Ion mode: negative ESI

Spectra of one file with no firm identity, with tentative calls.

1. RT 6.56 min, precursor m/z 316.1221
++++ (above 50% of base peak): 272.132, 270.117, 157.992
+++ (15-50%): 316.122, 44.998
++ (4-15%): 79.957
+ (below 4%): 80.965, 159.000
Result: Ion formula probably C14H22NO5S-. Confidence 0.77.
Peak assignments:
- 44.998 = CHO2-
- 157.992 = C5H4NO3S-
- 270.117 = C13H20NO3S-
- 272.132 = C13H22NO3S-
- 316.122 = C14H22NO5S- precursor

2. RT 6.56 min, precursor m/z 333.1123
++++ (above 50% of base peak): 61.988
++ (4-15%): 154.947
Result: Ranked ion formulas (unconfirmed): C13H21N2O6S-, score 0.11. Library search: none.

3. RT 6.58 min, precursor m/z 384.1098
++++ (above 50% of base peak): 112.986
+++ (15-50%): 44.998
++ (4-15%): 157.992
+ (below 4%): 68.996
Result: Ion formula probably C15H23NNaO7S-. Another ion of the same compound would help confirm this. Confidence 0.72.
Peak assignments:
- 44.998 = CHO2-
- 112.986 = C2H2NaO4-
- 157.992 = C5H4NO3S-

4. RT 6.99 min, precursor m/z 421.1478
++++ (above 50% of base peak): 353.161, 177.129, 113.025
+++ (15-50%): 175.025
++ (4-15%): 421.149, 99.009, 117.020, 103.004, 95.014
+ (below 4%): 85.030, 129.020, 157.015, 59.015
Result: C19H26NaO9-; most likely C18H26O7 as [M-H+HCOONa]-. No structure assigned. Another ion of the same compound would help confirm this. Confidence 0.84.
Peak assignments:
- 95.014 = C5H3O2-
- 99.009 = C4H3O3-
- 103.004 = C3H3O4-
- 113.025 = C5H5O3-
- 117.020 = C4H5O4-
- 175.025 = C6H7O6-
- 177.129 = C12H17O-
- 353.161 = C18H25O7-
- 421.149 = C19H26NaO9- precursor

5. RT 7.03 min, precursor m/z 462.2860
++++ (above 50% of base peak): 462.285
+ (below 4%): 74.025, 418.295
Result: C26H40NO6-; most likely C26H41NO6 as [M-H]-. No structure assigned. Confidence 0.79.
Structure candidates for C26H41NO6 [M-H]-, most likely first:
- 7-oxo-glycodeoxycholate, CC(CCC(=O)NCC(=O)O)C1CCC2C3C(=O)CC4CC(O)CCC4(C)C3CC(O)C12C, p=0.32
- none of these, p=0.68
Peak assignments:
- 74.025 = C2H4NO2-
- 462.285 = C26H40NO6- precursor

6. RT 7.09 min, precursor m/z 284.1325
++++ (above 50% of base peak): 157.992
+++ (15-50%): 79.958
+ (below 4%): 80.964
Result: Ion formula probably C14H22NO3S-. Another ion of the same compound would help confirm this. Confidence 0.76.
Peak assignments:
- 157.992 = C5H4NO3S-

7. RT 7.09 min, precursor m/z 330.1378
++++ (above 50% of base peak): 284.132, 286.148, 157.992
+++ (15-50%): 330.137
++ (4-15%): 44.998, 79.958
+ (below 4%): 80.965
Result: Ion formula probably C15H24NO5S-. Confidence 0.78.
Peak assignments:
- 44.998 = CHO2-
- 157.992 = C5H4NO3S-
- 284.132 = C14H22NO3S-
- 286.148 = C14H24NO3S-
- 330.137 = C15H24NO5S- precursor

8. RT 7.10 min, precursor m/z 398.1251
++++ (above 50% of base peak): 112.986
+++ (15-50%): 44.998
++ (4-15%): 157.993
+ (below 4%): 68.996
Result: Ion formula probably C16H25NNaO7S-. Another ion of the same compound would help confirm this. Confidence 0.69.
Peak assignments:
- 44.998 = CHO2-
- 112.986 = C2H2NaO4-
- 157.993 = C5H4NO3S-

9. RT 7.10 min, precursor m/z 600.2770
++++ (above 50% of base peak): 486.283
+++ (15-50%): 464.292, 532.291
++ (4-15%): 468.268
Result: Ranked ion formulas (unconfirmed): C29H47NO8PS-, score 0.11. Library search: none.

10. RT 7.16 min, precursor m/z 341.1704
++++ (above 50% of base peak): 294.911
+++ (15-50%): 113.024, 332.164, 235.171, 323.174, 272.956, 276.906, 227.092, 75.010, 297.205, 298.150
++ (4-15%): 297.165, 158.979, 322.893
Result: Small ions: 113.024 C5H5O3-. Formula: undetermined. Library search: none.

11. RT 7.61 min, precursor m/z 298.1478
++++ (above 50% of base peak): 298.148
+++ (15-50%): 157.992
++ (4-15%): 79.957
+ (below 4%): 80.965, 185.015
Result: Ion formula probably C15H24NO3S-. Another ion of the same compound would help confirm this. Confidence 0.76.
Peak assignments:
- 80.965 = HO3S-
- 157.992 = C5H4NO3S-
- 298.148 = C15H24NO3S- precursor

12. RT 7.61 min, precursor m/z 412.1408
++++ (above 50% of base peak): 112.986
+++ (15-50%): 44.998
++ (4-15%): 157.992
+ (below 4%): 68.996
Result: Ion formula probably C17H27NNaO7S-. Another ion of the same compound would help confirm this. Confidence 0.76.
Peak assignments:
- 44.998 = CHO2-
- 112.986 = C2H2NaO4-
- 157.992 = C5H4NO3S-

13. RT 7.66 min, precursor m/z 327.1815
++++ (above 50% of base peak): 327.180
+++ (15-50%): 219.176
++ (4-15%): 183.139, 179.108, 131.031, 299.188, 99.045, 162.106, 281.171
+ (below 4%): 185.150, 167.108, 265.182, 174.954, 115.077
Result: C17H27O6-; most likely C17H28O6 as [M-H]-. No structure assigned. Confidence 0.84.
Structure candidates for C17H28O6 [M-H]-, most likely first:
- CCCCCCCCCCC(C(=O)O)C1(C(=O)O)CCC(=O)O1, p=0.12
- O=C(O)CCCCCCCCCCCC(O)C1=CC(=O)OC1O, p=0.04
- none of these, p=0.84
Peak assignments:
- 99.045 = C5H7O2-
- 115.077 = C6H11O2-
- 162.106 = C11H14O-•
- 167.108 = C10H15O2-
- 179.108 = C11H15O2-
- 183.139 = C11H19O2-
- 219.176 = C15H23O-
- 265.182 = C16H25O3-
- 327.180 = C17H27O6- precursor

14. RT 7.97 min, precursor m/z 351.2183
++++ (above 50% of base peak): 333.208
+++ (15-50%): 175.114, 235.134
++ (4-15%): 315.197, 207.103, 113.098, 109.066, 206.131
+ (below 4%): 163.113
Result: [M-H]- of C20H32O5; best candidate, uncertain: 13,14-dihydro-15-keto Prostaglandin D2, CCCCCC(=O)CCC1C(=O)CC(O)C1CC=CCCCC(=O)O. Likely class: Fatty Acyls. Confidence 0.57.
Structure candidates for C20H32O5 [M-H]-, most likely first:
- 13,14-dihydro-15-keto Prostaglandin D2, CCCCCC(=O)CCC1C(=O)CC(O)C1CC=CCCCC(=O)O, p=0.57
- none of these, p=0.43
Peak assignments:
- 109.066 = C7H9O-
- 113.098 = C7H13O-
- 175.114 = C12H15O-
- 207.103 = C12H15O3-
- 235.134 = C14H19O3-
- 315.197 = C20H27O3-
- 333.208 = C20H29O4-

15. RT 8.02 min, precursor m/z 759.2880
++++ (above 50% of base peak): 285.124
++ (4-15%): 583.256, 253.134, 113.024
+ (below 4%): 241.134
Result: C39H43N4O12-; most likely C39H44N4O12 as [M-H]-. No structure assigned. Confidence 0.92.
Structure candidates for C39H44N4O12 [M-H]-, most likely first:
- mono(glucosyluronic acid)bilirubin, C=CC1=C(C)C(=Cc2[nH]c(Cc3[nH]c(C=C4NC(=O)C(C)=C4C=C)c(C)c3CCC(=O)OC3OC(C(=O)O)C(O)C(O)C3O)c(CCC(=O)O)c2C)NC1=O, p=0.22
- Bilirubin glucuronide, C=CC1=C(C)C(=Cc2[nH]c(Cc3[nH]c(C=C4NC(=O)C(C)=C4C=C)c(C)c3CCC(=O)O)c(CCC(=O)OC3OC(C(=O)O)C(O)C(O)C3O)c2C)NC1=O, p=0.19
- none of these, p=0.59
Peak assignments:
- 113.024 = C5H5O3-
- 253.134 = C16H17N2O-
- 285.124 = C16H17N2O3-
- 583.256 = C33H35N4O6-

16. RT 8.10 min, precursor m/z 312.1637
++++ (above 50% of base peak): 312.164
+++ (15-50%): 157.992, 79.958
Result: Ion formula probably C16H26NO3S-. Another ion of the same compound would help confirm this. Confidence 0.69.
Peak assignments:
- 157.992 = C5H4NO3S-
- 312.164 = C16H26NO3S- precursor

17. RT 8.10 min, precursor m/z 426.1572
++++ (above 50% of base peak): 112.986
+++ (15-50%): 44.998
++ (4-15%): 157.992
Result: Ion formula probably C18H29NNaO7S-. Another ion of the same compound would help confirm this. Confidence 0.62.
Peak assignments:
- 44.998 = CHO2-
- 112.986 = C2H2NaO4-
- 157.992 = C5H4NO3S-

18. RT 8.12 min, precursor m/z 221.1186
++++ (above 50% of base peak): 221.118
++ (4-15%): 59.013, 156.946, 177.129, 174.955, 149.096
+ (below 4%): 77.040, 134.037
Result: C13H17O3-; most likely C13H18O3 as [M-H]-. No structure assigned. Likely class: Phenylpropanoic acids. Confidence 0.75.
Structure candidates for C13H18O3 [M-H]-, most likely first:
- 3-(4-hydroxy-2-methyl-5-propan-2-ylphenyl)propanoic acid, Cc1cc(O)c(C(C)C)cc1CCC(=O)O, p=0.11
- 3-(3-tert-butyl-4-hydroxyphenyl)propanoic acid, CC(C)(C)c1cc(CCC(=O)O)ccc1O, p=0.10
- none of these, p=0.79
Peak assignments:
- 59.013 = C2H3O2-
- 77.040 = C6H5-
- 177.129 = C12H17O-
- 221.118 = C13H17O3- precursor

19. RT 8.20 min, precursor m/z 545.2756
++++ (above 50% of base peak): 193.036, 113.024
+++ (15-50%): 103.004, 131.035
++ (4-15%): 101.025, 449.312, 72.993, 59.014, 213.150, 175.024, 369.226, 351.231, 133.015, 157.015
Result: Ion formula probably C30H41O9-. Confidence 0.80.
Peak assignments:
- 59.014 = C2H3O2-
- 72.993 = C2HO3-
- 101.025 = C4H5O3-
- 103.004 = C3H3O4-
- 113.024 = C5H5O3-
- 131.035 = C5H7O4-
- 133.015 = C4H5O5-
- 157.015 = C6H5O5-
- 193.036 = C6H9O7-
- 213.150 = C12H21O3-

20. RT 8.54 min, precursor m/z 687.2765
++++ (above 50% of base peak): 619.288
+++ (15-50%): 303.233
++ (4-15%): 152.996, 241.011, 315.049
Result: A weak lead: LPI 20:4, C29H49O12P, [M-H+HCOONa]-. Another ion of the same compound would help confirm this. Confidence 0.56.
Peak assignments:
- 303.233 = C20H31O2-

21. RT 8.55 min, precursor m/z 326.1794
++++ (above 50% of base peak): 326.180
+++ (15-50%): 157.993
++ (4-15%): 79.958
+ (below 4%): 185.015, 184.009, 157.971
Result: Ion formula probably C17H28NO3S-. Confidence 0.69.
Peak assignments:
- 157.993 = C5H4NO3S-
- 326.180 = C17H28NO3S- precursor

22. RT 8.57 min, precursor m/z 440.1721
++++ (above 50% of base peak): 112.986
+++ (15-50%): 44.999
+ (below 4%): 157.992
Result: Composition C24H26NO7-; not identified further. Much of the strong signal is not assigned to this ion.

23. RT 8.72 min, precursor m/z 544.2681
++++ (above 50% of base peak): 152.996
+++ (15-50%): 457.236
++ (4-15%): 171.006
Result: A weak lead: LPS 20:4, C26H44NO9P, [M-H]-. Confidence 0.55.
Peak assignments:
- 152.996 = C3H6O5P-
- 171.006 = C3H8O6P-
- 457.236 = C23H38O7P-

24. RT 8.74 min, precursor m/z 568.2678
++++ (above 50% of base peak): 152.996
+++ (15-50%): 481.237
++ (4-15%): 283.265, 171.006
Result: A weak lead: LPS 22:6, C28H44NO9P, [M-H]-. Confidence 0.54.
Peak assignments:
- 152.996 = C3H6O5P-
- 171.006 = C3H8O6P-
- 283.265 = C18H35O2-
- 481.237 = C25H38O7P-

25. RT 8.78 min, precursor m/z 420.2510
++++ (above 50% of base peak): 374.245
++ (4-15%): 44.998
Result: Composition C22H34N3O5-; not identified further. Confidence 0.95.
Peak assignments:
- 44.998 = CHO2-
- 374.245 = C21H32N3O3-

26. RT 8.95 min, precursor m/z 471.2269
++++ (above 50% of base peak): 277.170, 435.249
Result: C23H36ClN2O6-; most likely C23H36N2O6 as [M+Cl]-. No structure assigned. Another ion of the same compound would help confirm this. Confidence 0.90.
Peak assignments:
- 277.170 = C13H26ClN2O2-
- 435.249 = C23H35N2O6-

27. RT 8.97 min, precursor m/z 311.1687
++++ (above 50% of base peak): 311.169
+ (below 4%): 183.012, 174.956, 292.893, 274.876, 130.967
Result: C17H27O3S-; most likely C17H28O3S as [M-H]-. No structure assigned.

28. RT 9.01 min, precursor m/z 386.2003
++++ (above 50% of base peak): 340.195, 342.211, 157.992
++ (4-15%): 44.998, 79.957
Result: Mass differences fit CO2 to 342.211, CH2O2 to 340.195. Ranked ion formulas (unconfirmed): C19H32NO5S-, score 0.87. Under C19H32NO5S-: fragment formulas: 342.211 C18H32NO3S-, 340.195 C18H30NO3S-, 157.992 C5H4NO3S-, 44.998 CHO2-. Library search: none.

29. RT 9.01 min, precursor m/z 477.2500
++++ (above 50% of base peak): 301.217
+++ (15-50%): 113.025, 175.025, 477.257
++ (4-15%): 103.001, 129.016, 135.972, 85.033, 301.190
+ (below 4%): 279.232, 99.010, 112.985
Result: Mass differences fit C6H8O6 to 301.217. Small ions: 113.025 C5H5O3-. Formula: undetermined. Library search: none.
